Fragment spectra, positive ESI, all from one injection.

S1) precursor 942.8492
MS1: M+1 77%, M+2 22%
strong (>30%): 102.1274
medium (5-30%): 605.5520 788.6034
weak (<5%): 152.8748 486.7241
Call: Best ion formula, uncertain: C60H112NO6+. A better scan would help confirm this. Estimated probability 0.87. RT 20.7 min. Collision energy 30.

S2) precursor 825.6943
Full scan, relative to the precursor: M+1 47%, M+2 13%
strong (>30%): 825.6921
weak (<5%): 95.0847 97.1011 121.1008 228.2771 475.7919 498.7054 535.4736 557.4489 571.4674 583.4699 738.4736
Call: Ion formula C51H94NaO6+; adduct and structure open. A better scan would help confirm this. RT 20.7 min. Collision energy 30.

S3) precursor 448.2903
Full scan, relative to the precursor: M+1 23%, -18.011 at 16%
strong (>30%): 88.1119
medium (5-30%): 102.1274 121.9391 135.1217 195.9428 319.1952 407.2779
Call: By mass alone: 102.1274 C6H16N+, 88.1119 C5H14N+. Candidate ion formulas, none certain: C22H42NO8+ (score 0.35, explains 47%). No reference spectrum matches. RT 20.7 min. Collision energy 30.

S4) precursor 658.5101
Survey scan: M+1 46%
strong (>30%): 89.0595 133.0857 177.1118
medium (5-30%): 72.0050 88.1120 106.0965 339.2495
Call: C33H72NO11+; most likely C33H68O11 as [M+NH4]+. No structure assigned. Likely class: Organooxygen compounds. Estimated probability 0.76. RT 20.7 min. Collision energy 30.
Peak formulas, by exact mass: 177.1118 C8H17O4+; 133.0857 C6H13O3+; 89.0595 C4H9O2+
Candidates for C33H68O11 [M+NH4]+, with the chance of each: 0.23 C13-Alcohol-10-ethoxylate, CCCCCCCCCCCCCOCCOCCOCCOCCOCCOCCOCCOCCOCCOCCO; 0.20 CCCCCCCCCCCC(C)OCCOCCOCCOCCOCCOCCOCCOCCOCCOCCO; 0.05 CC(C)CCCCCCCCCCOCCOCCOCCOCCOCCOCCOCCOCCOCCOCCO; 0.52 something else

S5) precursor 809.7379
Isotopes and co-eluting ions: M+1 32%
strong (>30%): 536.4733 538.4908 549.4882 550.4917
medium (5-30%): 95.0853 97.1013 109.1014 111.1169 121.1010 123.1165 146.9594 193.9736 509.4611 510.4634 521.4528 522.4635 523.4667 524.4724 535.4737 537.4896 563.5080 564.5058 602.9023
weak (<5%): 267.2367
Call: By mass alone: 123.1165 C9H15+, 121.1010 C9H13+, 111.1169 C8H15+, 109.1014 C8H13+, 97.1013 C7H13+, 95.0853 C7H11+. No confident formula. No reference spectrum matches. RT 20.7 min. Collision energy 30.

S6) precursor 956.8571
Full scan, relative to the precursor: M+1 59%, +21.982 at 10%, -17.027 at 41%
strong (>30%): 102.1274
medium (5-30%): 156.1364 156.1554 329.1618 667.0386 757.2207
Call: Best ion formula, uncertain: C61H112NO6+. What was isolated is the M+2 isotope of that ion. Estimated probability 0.68. RT 20.7 min. Collision energy 30.

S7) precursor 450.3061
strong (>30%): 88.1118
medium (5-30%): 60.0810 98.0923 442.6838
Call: Best ion formula, uncertain: C22H44NO8+. Another ion of the same compound would help confirm this. Estimated probability 0.63. The spectrum may be mixed. RT 20.7 min. Collision energy 30.
Peak formulas, by exact mass: 88.1118 C5H14N+; 60.0810 C3H10N+

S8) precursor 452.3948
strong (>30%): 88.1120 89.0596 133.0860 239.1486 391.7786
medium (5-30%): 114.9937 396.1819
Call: Best ion formula, uncertain: C24H54NO6+. Likely class: Organooxygen compounds. Estimated probability 0.80. RT 20.7 min. Collision energy 30.
Peak formulas, by exact mass: 239.1486 C10H23O6+

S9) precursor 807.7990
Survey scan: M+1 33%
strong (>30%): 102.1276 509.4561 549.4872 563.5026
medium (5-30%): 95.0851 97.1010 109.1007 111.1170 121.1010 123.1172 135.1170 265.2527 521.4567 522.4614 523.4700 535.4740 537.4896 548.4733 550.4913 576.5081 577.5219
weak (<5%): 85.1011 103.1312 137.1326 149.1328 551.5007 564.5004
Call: By mass alone: 135.1170 C10H15+, 121.1010 C9H13+, 111.1170 C8H15+, 109.1007 C8H13+, 102.1276 C6H16N+, 97.1010 C7H13+, 95.0851 C7H11+. No confident formula. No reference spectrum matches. RT 20.7 min. Collision energy 30.

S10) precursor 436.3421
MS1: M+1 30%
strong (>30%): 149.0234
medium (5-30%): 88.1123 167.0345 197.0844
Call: Best ion formula, uncertain: C26H46NO4+. Likely class: Benzene and substituted derivatives. Estimated probability 0.90. RT 20.8 min. Collision energy 30.
Peak formulas, by exact mass: 167.0345 C8H7O4+; 149.0234 C8H5O3+

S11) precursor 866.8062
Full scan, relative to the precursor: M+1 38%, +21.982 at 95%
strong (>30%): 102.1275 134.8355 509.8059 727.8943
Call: Best ion formula, uncertain: C54H106NO6+. What was isolated is the M+2 isotope of that ion. RT 20.8 min. Collision energy 30.

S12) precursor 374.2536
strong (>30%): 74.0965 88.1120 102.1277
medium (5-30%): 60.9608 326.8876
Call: Best ion formula, uncertain: C19H36NO6+. Estimated probability 0.57. The spectrum may be mixed. RT 20.8 min. Collision energy 30.
Peak formulas, by exact mass: 102.1277 C6H16N+; 88.1120 C5H14N+; 74.0965 C4H12N+

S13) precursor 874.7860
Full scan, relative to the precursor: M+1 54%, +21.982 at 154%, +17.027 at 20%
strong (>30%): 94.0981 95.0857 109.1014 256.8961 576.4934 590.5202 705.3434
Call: Best ion formula, uncertain: C55H104NO6+. A better scan would help confirm this. RT 20.8 min. Collision energy 30.

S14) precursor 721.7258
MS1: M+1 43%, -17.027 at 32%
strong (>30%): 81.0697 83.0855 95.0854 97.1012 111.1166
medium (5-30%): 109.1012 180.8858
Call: C47H94NO3+; most likely C47H90O3 as [M+NH4]+. No structure assigned. What was isolated is the M+1 isotope of that ion. Estimated probability 0.73. RT 20.8 min. Collision energy 30.

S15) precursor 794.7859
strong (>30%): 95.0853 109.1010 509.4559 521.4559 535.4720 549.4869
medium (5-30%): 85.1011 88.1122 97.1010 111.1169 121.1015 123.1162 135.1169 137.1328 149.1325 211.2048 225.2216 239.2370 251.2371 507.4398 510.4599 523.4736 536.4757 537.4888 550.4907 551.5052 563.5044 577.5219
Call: By mass alone: 149.1325 C11H17+, 135.1169 C10H15+, 123.1162 C9H15+, 111.1169 C8H15+, 109.1010 C8H13+, 97.1010 C7H13+, 95.0853 C7H11+, 88.1122 C5H14N+, 85.1011 C6H13+. No confident formula. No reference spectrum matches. The spectrum may be mixed. RT 20.8 min. Collision energy 30.

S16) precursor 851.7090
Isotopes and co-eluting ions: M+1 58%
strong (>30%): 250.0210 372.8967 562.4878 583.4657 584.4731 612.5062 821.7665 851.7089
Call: Best ion formula, uncertain: C53H96NaO6+. A better scan would help confirm this. RT 20.8 min. Collision energy 30.

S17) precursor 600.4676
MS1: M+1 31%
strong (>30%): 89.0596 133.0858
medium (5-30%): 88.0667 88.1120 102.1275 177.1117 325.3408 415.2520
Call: Tentatively Polidocanol, CCCCCCCCCCCCOCCOCCOCCOCCOCCOCCOCCOCCOCCO or a related isomer (C30H62O10, [M+NH4]+). Likely class: Organooxygen compounds. Estimated probability 0.70. RT 20.8 min. Collision energy 30.
Peak formulas, by exact mass: 415.2520 C18H39O10+; 177.1117 C8H17O4+; 133.0858 C6H13O3+; 89.0596 C4H9O2+
Candidates for C30H62O10 [M+NH4]+, with the chance of each: 0.70 Polidocanol, CCCCCCCCCCCCOCCOCCOCCOCCOCCOCCOCCOCCOCCO; 0.30 something else

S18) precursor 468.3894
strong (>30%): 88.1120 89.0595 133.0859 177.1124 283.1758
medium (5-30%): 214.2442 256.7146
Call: Best ion formula, uncertain: C24H54NO7+. Likely class: Organooxygen compounds. Estimated probability 0.77. RT 20.8 min. Collision energy 30.

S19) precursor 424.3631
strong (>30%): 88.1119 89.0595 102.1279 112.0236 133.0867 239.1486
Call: Ion formula C22H50NO6+; adduct and structure open. Likely class: Organooxygen compounds. A better scan would help confirm this. Estimated probability 0.92. RT 20.8 min. Collision energy 30.
Peak formulas, by exact mass: 239.1486 C10H23O6+

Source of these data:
Organism: Caenorhabditis elegans
MS platform: Thermo Orbitrap ID-X Tribrid
Time: day 1 adult
Genotype: osm-8(dr170) mutant
Material: whole worms (day 1 adults)
Medium: NGM plates with OP50, 51 mM NaCl
Method: positive mode lipidomics, C18
Sample: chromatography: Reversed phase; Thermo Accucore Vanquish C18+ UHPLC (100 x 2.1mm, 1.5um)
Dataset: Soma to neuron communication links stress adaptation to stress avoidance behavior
